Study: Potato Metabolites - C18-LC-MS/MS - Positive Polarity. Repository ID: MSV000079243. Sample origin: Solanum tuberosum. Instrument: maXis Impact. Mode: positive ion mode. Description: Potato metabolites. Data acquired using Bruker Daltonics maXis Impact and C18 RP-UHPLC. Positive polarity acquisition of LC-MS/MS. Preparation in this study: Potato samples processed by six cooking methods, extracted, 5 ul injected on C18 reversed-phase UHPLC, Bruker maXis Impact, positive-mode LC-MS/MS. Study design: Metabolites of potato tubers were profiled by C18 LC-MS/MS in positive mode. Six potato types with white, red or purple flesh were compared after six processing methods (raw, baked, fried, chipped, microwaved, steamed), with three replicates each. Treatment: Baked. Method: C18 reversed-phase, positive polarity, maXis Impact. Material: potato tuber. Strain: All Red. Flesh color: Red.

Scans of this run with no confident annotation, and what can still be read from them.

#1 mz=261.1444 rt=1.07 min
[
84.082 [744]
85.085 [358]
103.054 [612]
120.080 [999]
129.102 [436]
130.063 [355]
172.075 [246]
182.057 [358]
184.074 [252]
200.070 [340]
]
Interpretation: No formula scored well. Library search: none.

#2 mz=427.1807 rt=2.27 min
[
113.075 [178]
129.064 [171]
131.079 [197]
136.075 [576] (C8H10NO+)
165.052 [423] (C7H7N3O2+•)
182.080 [999] (C9H12NO3+)
223.105 [420] (C6H15N4O5+)
228.095 [206]
251.109 [184]
269.110 [526] (C7H17N4O7+)
]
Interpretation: Best ion formula, uncertain: C18H27N4O8+.
Structure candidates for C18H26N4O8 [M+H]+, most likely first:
  CC(NC(=O)C(N)CO)C(=O)NC(CO)C(=O)NC(Cc1ccc(O)cc1)C(=O)O (in silico) 0.06
  CC(N)C(=O)NC(CO)C(=O)NC(CO)C(=O)NC(Cc1ccc(O)cc1)C(=O)O (in silico) 0.05
  none of these 0.89

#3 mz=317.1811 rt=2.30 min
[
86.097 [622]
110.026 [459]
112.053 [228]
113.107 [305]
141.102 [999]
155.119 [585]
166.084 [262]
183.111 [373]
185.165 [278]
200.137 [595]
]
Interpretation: Fragments with one fitting formula: 113.107 C6H13N2+, 86.097 C5H12N+. Commonly read as 86.097 (leucine or isoleucine immonium), though other structures fit. No formula scored well. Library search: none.

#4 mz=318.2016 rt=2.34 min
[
86.097 [999] (C5H12N+)
87.100 [128]
112.051 [146] (C4H6N3O+)
136.061 [251] (C4H10NO4+)
159.089 [141]
185.164 [983] (C10H21N2O+)
186.169 [185]
187.107 [150] (C8H15N2O3+)
205.117 [379] (C8H17N2O4+)
213.159 [148] (C11H21N2O2+)
]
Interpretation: Likely formula C14H27N3O5 ([M+H]+, ion C14H28N3O5+).
Structure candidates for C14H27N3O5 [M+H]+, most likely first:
  Leu-Val-Ser, CC(C)CC(N)C(=O)NC(C(=O)NC(CO)C(=O)O)C(C)C 0.15
  Ile-Val-Ser, CCC(C)C(N)C(=O)NC(C(=O)NC(CO)C(=O)O)C(C)C 0.12
  Ile-Ser-Val, CCC(C)C(N)C(=O)NC(CO)C(=O)NC(C(=O)O)C(C)C 0.06
  Val-Leu-Ser, CC(C)CC(NC(=O)C(N)C(C)C)C(=O)NC(CO)C(=O)O 0.06
  none of these 0.61

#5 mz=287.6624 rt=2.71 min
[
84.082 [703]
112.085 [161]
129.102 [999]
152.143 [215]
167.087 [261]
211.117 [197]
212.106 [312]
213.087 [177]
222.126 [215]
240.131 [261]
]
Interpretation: No formula scored well. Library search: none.

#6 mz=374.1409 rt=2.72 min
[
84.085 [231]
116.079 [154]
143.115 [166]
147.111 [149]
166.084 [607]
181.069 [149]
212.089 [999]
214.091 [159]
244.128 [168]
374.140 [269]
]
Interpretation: Precursor loses C6H10O5 to 212.089. No formula scored well. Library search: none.

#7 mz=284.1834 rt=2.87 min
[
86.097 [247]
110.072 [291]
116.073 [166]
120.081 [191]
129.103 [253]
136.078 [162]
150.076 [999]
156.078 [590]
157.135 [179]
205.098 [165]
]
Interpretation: Fragments with one fitting formula: 86.097 C5H12N+. Commonly read as 86.097 (leucine or isoleucine immonium), though other structures fit. Tentative formulas, best first: C15H26NO4+, score 0.12. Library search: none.

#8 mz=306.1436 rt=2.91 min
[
116.070 [134] (C5H10NO2+)
117.069 [96] (C9H9+)
129.102 [95]
130.064 [626]
132.080 [386] (C9H10N+)
142.065 [302] (C10H8N+)
144.078 [186]
159.093 [999] (C10H11N2+)
160.093 [155]
170.060 [188] (C11H8NO+)
]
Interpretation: Likely formula C15H19N3O4 ([M+H]+, ion C15H20N3O4+). Likely class: Carboxylic acids and derivatives.
Structure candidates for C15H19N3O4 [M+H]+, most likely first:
  NC(Cc1c[nH]c2ccccc12)C(=O)NC(CCO)C(=O)O 0.13
  tryptophylthreonine, CC(O)C(NC(=O)C(N)Cc1c[nH]c2ccccc12)C(=O)O 0.10
  CC(CO)(NC(=O)C(N)Cc1c[nH]c2ccccc12)C(=O)O (in silico) 0.06
  none of these 0.71
